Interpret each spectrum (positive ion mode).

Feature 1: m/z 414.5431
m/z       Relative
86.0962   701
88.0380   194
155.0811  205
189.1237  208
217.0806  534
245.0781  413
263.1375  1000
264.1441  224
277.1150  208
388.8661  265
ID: Small ions: 86.0962 C5H12N+. tR 4.2 min.

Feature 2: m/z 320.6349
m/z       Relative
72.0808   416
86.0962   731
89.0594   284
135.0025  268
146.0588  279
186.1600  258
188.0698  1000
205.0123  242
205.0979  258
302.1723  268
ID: Small ions: 89.0594 C4H9O2+, 86.0962 C5H12N+, 72.0808 C4H10N+. tR 4.2 min.

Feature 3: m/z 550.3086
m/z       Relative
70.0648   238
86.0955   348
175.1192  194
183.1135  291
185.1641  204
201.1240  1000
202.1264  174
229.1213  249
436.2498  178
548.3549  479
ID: Small ions: 86.0955 C5H12N+, 70.0648 C4H8N+. tR 4.2 min.

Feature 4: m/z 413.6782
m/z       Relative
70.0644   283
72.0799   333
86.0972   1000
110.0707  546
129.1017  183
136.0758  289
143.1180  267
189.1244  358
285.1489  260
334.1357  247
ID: Small ions: 110.0707 C5H8N3+, 86.0972 C5H12N+, 72.0799 C4H10N+, 70.0644 C4H8N+. tR 4.2 min.

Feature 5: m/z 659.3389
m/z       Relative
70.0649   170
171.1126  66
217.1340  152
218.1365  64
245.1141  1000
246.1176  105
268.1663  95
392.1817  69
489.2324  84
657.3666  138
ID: Likely CC(NC(=O)C(N)C(C)C)C(=O)N1CCCC1C(=O)NC(Cc1ccccc1)C(=O)N1CCCC1C(=O)NC(CCC(=O)O)C(=O)O or a close isomer (C32H46N6O9, [M+H]+). Class: Carboxylic acids and derivatives. tR 4.2 min.
Possible structures for C32H46N6O9 [M+H]+ (probability): CC(NC(=O)C(N)C(C)C)C(=O)N1CCCC1C(=O)NC(Cc1ccccc1)C(=O)N1CCCC1C(=O)NC(CCC(=O)O)C(=O)O 0.76; not listed 0.24
Peak formulas, by exact mass: m/z 392.1817 C19H26N3O6+; m/z 268.1663 C13H22N3O3+; m/z 217.1340 C13H17N2O+; m/z 171.1126 C8H15N2O2+; m/z 70.0649 C4H8N+

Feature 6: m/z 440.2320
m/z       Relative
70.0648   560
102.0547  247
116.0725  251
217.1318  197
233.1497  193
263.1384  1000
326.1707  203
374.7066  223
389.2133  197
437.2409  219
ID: Small ions: 102.0547 C4H8NO2+, 70.0648 C4H8N+. tR 4.3 min.

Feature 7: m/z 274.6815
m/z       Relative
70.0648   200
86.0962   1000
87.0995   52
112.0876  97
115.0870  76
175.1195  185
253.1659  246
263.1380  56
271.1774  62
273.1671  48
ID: Small ions: 70.0648 C4H8N+. tR 4.3 min.

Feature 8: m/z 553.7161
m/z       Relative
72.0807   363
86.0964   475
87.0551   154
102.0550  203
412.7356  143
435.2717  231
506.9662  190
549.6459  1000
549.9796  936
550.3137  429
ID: Small ions: 102.0550 C4H8NO2+, 87.0551 C3H7N2O+, 86.0964 C5H12N+, 72.0807 C4H10N+. tR 4.3 min.

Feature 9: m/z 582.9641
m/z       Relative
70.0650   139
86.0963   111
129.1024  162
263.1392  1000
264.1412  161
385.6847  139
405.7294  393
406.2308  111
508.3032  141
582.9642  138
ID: Small ions: 86.0963 C5H12N+, 70.0650 C4H8N+. tR 4.3 min.

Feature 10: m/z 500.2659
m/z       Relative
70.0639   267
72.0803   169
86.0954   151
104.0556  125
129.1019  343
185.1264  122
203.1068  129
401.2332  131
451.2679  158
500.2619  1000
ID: Small ions: 86.0954 C5H12N+, 72.0803 C4H10N+. tR 4.3 min.

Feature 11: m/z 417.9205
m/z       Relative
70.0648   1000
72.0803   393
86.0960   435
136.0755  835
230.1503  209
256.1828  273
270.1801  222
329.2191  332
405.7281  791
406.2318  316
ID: Small ions: 86.0960 C5H12N+, 72.0803 C4H10N+, 70.0648 C4H8N+. tR 4.4 min.

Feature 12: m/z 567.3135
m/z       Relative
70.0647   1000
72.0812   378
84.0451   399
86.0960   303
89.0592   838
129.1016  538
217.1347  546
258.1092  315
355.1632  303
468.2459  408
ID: Small ions: 89.0592 C4H9O2+, 86.0960 C5H12N+, 84.0451 C4H6NO+, 72.0812 C4H10N+, 70.0647 C4H8N+. tR 4.4 min.

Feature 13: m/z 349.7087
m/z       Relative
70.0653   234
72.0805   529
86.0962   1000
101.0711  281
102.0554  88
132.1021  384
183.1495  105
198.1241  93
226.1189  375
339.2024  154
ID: Small ions: 102.0554 C4H8NO2+, 101.0711 C4H9N2O+, 86.0962 C5H12N+, 72.0805 C4H10N+, 70.0653 C4H8N+. tR 4.4 min.

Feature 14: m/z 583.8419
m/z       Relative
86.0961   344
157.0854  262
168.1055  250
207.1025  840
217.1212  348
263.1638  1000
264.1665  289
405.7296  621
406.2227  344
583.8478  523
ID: Small ions: 86.0961 C5H12N+. tR 4.4 min.

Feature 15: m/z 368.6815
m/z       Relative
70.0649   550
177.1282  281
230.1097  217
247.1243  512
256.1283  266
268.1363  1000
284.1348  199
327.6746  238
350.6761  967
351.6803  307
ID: Small ions: 70.0649 C4H8N+. tR 4.4 min.

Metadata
Organism or sample type: Pseudomonas psychrophila
Strain: JB418
Method: Bruker Impact II qTOF, 100% methanol
Extract: acetonitrile
Medium: 10% cheese curd agar
Project: 20200311 Pseudomonas psychrophila sp JB418 MS2
Keywords: Pseudomonas psychrophila
